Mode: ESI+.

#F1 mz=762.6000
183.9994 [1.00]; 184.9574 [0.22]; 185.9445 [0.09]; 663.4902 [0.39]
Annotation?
Tentative composition C42H85NO8P+. A better scan would help confirm this. Retention time: 57.8 min.

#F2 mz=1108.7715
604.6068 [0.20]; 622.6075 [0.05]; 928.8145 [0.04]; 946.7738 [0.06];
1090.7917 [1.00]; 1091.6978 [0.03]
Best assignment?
Tentative composition C58H110NO18+. Some main peaks are unassigned, so the spectrum may be mixed. Retention time: 58.1 min.

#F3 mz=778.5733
91.0544 [0.09] C7H7+; 93.0701 [0.11] C7H9+; 95.0857 [0.13] C7H11+; 107.0857 [0.08] C8H11+;
119.0855 [0.10] C9H11+; 121.1013 [0.10] C9H13+; 131.0856 [0.08] C10H11+; 133.1012 [0.09] C10H13+;
294.3156 [0.16] C20H40N+; 361.2738 [0.10] C23H37O3+; 387.2894 [1.00] C25H39O3+; 389.3052 [0.49] C25H41O3+;
390.2773 [0.10] C20H41NO4P+; 392.2922 [0.22] C20H43NO4P+
Best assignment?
Likely formula C45H80NO7P ([M+H]+, ion C45H81NO7P+). Retention time: 57.7 min.

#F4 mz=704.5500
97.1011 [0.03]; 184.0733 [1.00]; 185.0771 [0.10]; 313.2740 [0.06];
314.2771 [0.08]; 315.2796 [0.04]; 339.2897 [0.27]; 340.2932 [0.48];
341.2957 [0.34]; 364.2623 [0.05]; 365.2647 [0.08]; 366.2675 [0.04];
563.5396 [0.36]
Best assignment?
A weak lead: PE O-34:2, C39H76NO7P, [M+H]+. The selected precursor is its M+2 isotope peak. Retention time: 57.8 min.

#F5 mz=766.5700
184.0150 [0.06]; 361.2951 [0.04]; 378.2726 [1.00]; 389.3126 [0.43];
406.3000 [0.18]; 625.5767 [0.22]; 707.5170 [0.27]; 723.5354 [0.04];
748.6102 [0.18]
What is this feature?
Tentative composition C44H81NO7P+. Some main peaks are unassigned, so the spectrum may be mixed. Retention time: 58.3 min.

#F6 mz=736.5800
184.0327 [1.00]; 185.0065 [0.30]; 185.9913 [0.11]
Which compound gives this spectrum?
Tentative composition C40H83NO8P+. A better scan would help confirm this. Retention time: 58.2 min.

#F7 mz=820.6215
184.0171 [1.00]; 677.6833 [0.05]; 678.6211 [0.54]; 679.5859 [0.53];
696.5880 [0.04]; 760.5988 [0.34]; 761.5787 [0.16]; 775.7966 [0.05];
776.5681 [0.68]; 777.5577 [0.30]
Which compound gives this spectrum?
The ion is C48H87NO7P+. A better scan would help confirm this. Retention time: 57.9 min.

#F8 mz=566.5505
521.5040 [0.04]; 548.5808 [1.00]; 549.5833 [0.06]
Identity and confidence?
Tentative composition C36H72NO3+. A better scan would help confirm this. Retention time: 57.7 min.

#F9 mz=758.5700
184.0491 [1.00]; 281.0718 [0.04]; 503.1738 [0.03]; 574.5656 [0.06];
617.6320 [0.21]; 697.5874 [0.04]; 698.5632 [0.45]; 699.5671 [0.32] C41H80O6P+ loss of CHNO2
Identity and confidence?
Tentative composition C42H81NO8P+. Retention time: 58.2 min.

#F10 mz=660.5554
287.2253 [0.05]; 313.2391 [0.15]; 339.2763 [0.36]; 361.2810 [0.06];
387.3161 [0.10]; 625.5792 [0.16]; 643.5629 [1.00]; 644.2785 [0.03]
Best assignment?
Tentative composition C41H74NO5+. A better scan would help confirm this. Some main peaks are unassigned, so the spectrum may be mixed. Retention time: 57.9 min.

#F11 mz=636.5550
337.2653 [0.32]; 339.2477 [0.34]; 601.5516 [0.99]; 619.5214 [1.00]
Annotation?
Tentative composition C37H75NNaO5+. Another ion of the same compound would help confirm this. Retention time: 58.2 min.

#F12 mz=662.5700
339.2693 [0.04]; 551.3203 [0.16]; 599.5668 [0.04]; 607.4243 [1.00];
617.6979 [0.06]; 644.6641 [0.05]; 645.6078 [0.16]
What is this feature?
Tentative composition C41H76NO5+. A better scan would help confirm this. Some main peaks are unassigned, so the spectrum may be mixed. Retention time: 57.8 min.

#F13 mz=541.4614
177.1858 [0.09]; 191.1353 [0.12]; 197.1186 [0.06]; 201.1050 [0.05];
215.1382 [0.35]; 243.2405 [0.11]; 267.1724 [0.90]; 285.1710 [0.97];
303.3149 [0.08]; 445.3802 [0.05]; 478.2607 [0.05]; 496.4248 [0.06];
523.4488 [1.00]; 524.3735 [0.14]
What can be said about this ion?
The ion is C36H61O3+. A better scan would help confirm this. Retention time: 58.0 min.

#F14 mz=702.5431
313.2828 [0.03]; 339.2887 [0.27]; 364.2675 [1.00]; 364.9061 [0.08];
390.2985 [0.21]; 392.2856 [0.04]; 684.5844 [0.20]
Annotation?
Tentative composition C39H77NO7P+. A better scan would help confirm this. Retention time: 58.1 min.

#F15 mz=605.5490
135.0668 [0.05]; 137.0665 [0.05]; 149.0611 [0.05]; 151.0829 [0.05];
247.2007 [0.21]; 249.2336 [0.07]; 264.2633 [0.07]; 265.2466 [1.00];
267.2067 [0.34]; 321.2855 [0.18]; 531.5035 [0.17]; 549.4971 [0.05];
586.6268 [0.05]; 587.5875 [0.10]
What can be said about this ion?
Tentative composition C39H73O4+. Retention time: 58.2 min.

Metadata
Organism or sample type: Mus musculus
Instrument: LTQ Orbitrap Velos
Material: lung
Time: 7 days
Method: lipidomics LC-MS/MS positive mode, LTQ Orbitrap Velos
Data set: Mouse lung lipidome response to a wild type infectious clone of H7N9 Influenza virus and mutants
